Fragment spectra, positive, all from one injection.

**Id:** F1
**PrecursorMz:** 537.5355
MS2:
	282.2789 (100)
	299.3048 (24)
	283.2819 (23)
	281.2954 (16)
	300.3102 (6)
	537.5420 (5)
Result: [M+H]+ of C34H68N2O2; a weak lead is N-[2-(hexadecanoylamino)ethyl]hexadecanamide, CCCCCCCCCCCCCCCC(=O)NCCNC(=O)CCCCCCCCCCCCCCC or something close to it. Class: Fatty Acyls. (p = 0.68). tR 719 s.
Peak assignments: 299.3048 C18H39N2O+; 282.2789 C18H36NO+; 281.2954 C18H37N2+
Candidates for C34H68N2O2 [M+H]+, with the chance of each: N-[2-(hexadecanoylamino)ethyl]hexadecanamide, CCCCCCCCCCCCCCCC(=O)NCCNC(=O)CCCCCCCCCCCCCCC: 0.68; none of these: 0.32

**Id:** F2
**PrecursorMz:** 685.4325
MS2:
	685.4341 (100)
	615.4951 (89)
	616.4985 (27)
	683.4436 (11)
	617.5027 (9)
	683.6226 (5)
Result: Reads as siloxane background ion. This scan alone may not settle the call. (p = 0.91). tR 729 s.

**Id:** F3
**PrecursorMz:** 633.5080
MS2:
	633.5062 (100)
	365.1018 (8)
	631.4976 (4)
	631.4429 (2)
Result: Ion formula probably C39H69O6+. This scan alone may not settle the call. tR 676 s.

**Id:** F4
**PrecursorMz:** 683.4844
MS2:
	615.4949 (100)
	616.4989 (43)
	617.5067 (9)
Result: Candidate ion formulas, none certain: C39H72O5PS+ (94% of fragment height). tR 718 s.

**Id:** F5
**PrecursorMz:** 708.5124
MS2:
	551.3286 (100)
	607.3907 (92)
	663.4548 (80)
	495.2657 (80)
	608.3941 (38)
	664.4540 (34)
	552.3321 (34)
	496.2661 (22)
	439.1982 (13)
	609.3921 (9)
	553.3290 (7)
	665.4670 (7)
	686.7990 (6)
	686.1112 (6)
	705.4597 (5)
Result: Candidate ion formulas, none certain: C44H71NO4P+ (68% of fragment height). tR 708 s.

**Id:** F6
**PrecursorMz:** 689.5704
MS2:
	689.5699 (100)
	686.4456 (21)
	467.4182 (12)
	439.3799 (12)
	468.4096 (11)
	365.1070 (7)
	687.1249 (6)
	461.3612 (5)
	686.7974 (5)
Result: Ion formula C41H78NaO6+; adduct and structure open. This scan alone may not settle the call. tR 700 s.

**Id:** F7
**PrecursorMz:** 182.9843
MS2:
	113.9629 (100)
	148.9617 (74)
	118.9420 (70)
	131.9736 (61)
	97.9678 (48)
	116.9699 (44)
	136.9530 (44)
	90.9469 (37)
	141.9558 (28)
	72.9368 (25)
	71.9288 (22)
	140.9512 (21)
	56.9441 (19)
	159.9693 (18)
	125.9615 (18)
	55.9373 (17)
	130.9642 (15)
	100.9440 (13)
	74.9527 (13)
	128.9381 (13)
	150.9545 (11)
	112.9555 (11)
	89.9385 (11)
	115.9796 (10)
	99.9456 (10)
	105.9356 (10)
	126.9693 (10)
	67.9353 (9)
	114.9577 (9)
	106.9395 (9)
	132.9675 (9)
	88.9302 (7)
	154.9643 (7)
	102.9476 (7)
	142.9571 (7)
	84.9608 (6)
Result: Reads as inorganic or metal-containing ion. (p = 0.80). tR 802 s.

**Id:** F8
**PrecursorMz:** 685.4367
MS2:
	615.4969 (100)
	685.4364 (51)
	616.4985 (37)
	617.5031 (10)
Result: Ion formula C42H63NaO4P+; adduct and structure open. This ion alone may not settle the call. Some main peaks are unassigned, so the spectrum may be mixed. tR 715 s.

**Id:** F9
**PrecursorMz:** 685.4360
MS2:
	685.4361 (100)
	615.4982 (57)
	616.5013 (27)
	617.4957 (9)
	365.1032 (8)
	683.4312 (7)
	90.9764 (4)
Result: Reads as siloxane background ion. This scan alone may not settle the call. (p = 0.93). tR 730 s.

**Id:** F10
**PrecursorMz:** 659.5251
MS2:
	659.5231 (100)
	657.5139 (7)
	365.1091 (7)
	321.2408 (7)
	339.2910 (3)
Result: Ion formula C39H72NaO6+; adduct and structure open. This scan alone may not settle the call. tR 679 s.

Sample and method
Source given for the study: food metagenome
Mass spectrometer: maXis
Method: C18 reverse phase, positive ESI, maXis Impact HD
Extract: ethanol-water
Material: food
Project: GFOP - Food - Plate1-26;28
